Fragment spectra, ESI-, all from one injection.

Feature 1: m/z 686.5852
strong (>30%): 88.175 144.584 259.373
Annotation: The ion is C41H81ClNO4-. This ion alone may not settle the call. Some main peaks are unassigned, so the spectrum may be mixed. Elutes at 18.2 min. Energy setting: 30.

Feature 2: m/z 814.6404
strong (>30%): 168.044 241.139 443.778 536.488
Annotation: Ion formula probably C46H88NO10-. This scan alone may not settle the call. Elutes at 18.2 min. Energy setting: 30.

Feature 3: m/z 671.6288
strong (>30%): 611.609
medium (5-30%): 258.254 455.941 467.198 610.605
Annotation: Reads as inorganic or metal-containing ion. The spectrum may be mixed. Elutes at 18.2 min. Energy setting: 30.

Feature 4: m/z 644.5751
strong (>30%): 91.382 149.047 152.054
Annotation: The ion is C39H79ClNO3-. This ion alone may not settle the call. Some main peaks are unassigned, so the spectrum may be mixed. Elutes at 18.2 min. Energy setting: 30.

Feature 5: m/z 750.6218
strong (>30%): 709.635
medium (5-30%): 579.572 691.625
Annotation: The ion is C43H85NNaO7-. This ion alone may not settle the call. Some main peaks are unassigned, so the spectrum may be mixed. Elutes at 18.2 min. Energy setting: 30.

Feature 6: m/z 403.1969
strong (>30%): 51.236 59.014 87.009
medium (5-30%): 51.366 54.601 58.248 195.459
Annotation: The ion is C19H31O9-. This scan alone may not settle the call. Some main peaks are unassigned, so the spectrum may be mixed. The spectrum may be mixed. Elutes at 18.2 min. Energy setting: 30.

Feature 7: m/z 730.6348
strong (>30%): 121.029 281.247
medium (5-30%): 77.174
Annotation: Tentatively the lipid Cer 41:0;O4 (C41H83NO5, [M+CH3COO]-). The selected precursor is its M+2 isotope peak. Elutes at 18.2 min. Energy setting: 30.

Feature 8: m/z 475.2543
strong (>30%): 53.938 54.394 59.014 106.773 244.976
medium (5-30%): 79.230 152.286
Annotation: Ion formula probably C23H39O10-. This ion alone may not settle the call. Some main peaks are unassigned, so the spectrum may be mixed. Elutes at 18.2 min. Energy setting: 30.

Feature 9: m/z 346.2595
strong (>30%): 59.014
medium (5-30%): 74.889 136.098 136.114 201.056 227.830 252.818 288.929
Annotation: Ion formula probably C18H36NO5-. Elutes at 18.2 min. Energy setting: 30.
Fragment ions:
  136.114 = C9H14N-
  136.098 = C5H14NO3-
  59.014 = C2H3O2-

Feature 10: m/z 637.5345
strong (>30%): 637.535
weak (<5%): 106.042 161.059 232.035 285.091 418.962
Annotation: Tentatively 2-octaprenylphenol, CC(C)=CCCC(C)=CCCC(C)=CCCC(C)=CCCC(C)=CCCC(C)=CCCC(C)=CCCC(C)=CCc1ccccc1O (C46H70O, [M-H]-). Elutes at 18.2 min. Energy setting: 30.

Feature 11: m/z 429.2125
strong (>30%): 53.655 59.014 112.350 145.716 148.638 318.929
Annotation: Ion formula probably C21H33O9-. This scan alone may not settle the call. Some main peaks are unassigned, so the spectrum may be mixed. The spectrum may be mixed. Elutes at 18.2 min. Energy setting: 30.

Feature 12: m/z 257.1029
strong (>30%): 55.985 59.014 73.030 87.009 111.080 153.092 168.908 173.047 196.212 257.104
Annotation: The ion is C12H17O6-. This scan alone may not settle the call. The spectrum may be mixed. Elutes at 18.2 min. Energy setting: 30.

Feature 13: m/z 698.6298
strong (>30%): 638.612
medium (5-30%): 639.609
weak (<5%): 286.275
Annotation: The ion is C42H84NO6-. Elutes at 18.2 min. Energy setting: 30.

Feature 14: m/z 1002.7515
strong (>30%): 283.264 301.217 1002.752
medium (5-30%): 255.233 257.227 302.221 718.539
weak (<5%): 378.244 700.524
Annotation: C59H105NO9P-; most likely C59H106NO9P as [M-H]-. No structure assigned. Elutes at 18.2 min. Energy setting: 30.
Fragment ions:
  1002.752 = C59H105NO9P- precursor
  718.539 = C39H77NO8P-
  378.244 = C25H32NO2-
  301.217 = C20H29O2-
  283.264 = C18H35O2-
  257.227 = C19H29-
  255.233 = C16H31O2-
Structure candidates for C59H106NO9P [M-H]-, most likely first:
  CCC=CCC=CCC=CCC=CCC=CCCCC(=O)OC(COC(=O)CCCCCCCCCCCCCCCCC)COP(=O)(O)OCCNC(=O)CCCCCCCCCCCCCCC (28%)
  CCC=CCC=CCC=CCC=CCC=CCCCC(=O)OCC(COP(=O)(O)OCCNC(=O)CCCCCCCCCCCCCCC)OC(=O)CCCCCCCCCCCCCCCCC (13%)
  not listed (59%)

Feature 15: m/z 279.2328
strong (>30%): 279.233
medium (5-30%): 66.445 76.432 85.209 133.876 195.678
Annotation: The ion is C18H31O2-. Possibly formed in the source. Elutes at 18.2 min. Energy setting: 30.

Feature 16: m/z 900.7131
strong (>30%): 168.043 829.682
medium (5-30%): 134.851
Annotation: C51H98NO11-; most likely C49H95NO9 as [M+CH3COO]-. No structure assigned. This scan alone may not settle the call. Elutes at 18.2 min. Energy setting: 30.
Fragment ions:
  829.682 = C51H91NO7-•
  168.043 = C8H8O4-•

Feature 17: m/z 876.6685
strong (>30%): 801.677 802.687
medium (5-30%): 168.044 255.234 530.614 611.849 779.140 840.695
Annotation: Ion formula probably C48H95NO10P-. This scan alone may not settle the call. Elutes at 18.2 min. Energy setting: 30.

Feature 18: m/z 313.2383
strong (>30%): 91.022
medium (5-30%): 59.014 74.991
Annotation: The ion is C18H33O4-. This scan alone may not settle the call. Some main peaks are unassigned, so the spectrum may be mixed. The spectrum may be mixed. Elutes at 18.2 min. Energy setting: 30.

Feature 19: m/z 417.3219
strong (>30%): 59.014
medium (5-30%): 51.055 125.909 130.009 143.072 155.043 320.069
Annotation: Ion formula probably C23H45O6-. The spectrum may be mixed. Elutes at 18.2 min. Energy setting: 30.
Fragment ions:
  143.072 = C7H11O3-
  59.014 = C2H3O2-

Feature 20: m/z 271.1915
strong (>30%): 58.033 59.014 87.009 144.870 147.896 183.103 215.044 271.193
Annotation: Ion formula probably C15H27O4-. The spectrum may be mixed. Elutes at 18.2 min. Energy setting: 30.
Fragment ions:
  271.193 = C15H27O4- precursor
  183.103 = C10H15O3- (C5H12O lost)
  87.009 = C3H3O3- (C12H24O lost)
  59.014 = C2H3O2-

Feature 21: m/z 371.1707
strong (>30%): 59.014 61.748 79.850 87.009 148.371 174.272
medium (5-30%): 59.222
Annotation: The ion is C18H27O8-. Some main peaks are unassigned, so the spectrum may be mixed. The spectrum may be mixed. Elutes at 18.2 min. Energy setting: 30.

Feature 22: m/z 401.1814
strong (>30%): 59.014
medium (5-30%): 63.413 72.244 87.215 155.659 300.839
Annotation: Ion formula probably C19H29O9-. This scan alone may not settle the call. The spectrum may be mixed. Elutes at 18.2 min. Energy setting: 30.
Fragment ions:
  59.014 = C2H3O2-

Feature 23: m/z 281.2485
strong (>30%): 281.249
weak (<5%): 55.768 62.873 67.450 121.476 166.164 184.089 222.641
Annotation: Ion formula probably C18H33O2-. This scan alone may not settle the call. Elutes at 18.3 min. Energy setting: 30.

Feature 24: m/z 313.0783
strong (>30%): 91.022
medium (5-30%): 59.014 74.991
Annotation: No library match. Ranked ion formulas (unconfirmed): C11H21O6S2-, score 0.88. If right, neutral C11H22O6S2, [M-H]-. Under C11H21O6S2-: fragment formulas: 91.022 C3H7OS-, 74.991 C2H3OS-, 59.014 C2H3O2-. Elutes at 18.3 min. Energy setting: 30.

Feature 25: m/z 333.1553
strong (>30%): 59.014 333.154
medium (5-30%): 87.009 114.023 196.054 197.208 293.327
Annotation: Ion formula probably C15H25O8-. Elutes at 18.3 min. Energy setting: 30.
Fragment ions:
  333.154 = C15H25O8- precursor
  87.009 = C3H3O3-
  59.014 = C2H3O2-

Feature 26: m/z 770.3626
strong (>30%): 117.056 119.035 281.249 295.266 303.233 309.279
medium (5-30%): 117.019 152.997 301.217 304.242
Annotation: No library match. No formula scored well. The spectrum may be mixed. Elutes at 18.3 min. Energy setting: 30.

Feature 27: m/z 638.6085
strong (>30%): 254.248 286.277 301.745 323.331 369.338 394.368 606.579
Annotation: The ion is C40H80NO4-. Elutes at 18.3 min. Energy setting: 30.

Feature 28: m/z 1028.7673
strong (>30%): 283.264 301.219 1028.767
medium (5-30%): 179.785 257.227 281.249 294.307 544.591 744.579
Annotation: The ion is C61H107NO9P-. Elutes at 18.3 min. Energy setting: 30.

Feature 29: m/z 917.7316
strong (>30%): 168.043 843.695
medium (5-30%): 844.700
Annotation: Tentatively the lipid SM 44:1;O3 (C49H99N2O7P, [M+CH3COO]-). Elutes at 18.3 min. Energy setting: 30.
Fragment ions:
  843.695 = C48H96N2O7P- (C3H6O2 lost)
  168.043 = C4H11NO4P-

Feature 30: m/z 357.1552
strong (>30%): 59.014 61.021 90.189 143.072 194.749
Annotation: The ion is C17H25O8-. This scan alone may not settle the call. The spectrum may be mixed. Elutes at 18.3 min. Energy setting: 30.
Fragment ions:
  143.072 = C7H11O3-
  59.014 = C2H3O2-

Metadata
Sample origin: Caenorhabditis elegans
Instrument: Thermo Orbitrap ID-X Tribrid
This injection: genotype: osm-8(dr170) ptr-23(dr180) double mutant; medium: NGM plates with OP50, 51 mM NaCl; method: negative mode lipidomics, C18; material: whole worms (day 1 adults); time: day 1 adult; sample source: C.Elegans tissue
Dataset: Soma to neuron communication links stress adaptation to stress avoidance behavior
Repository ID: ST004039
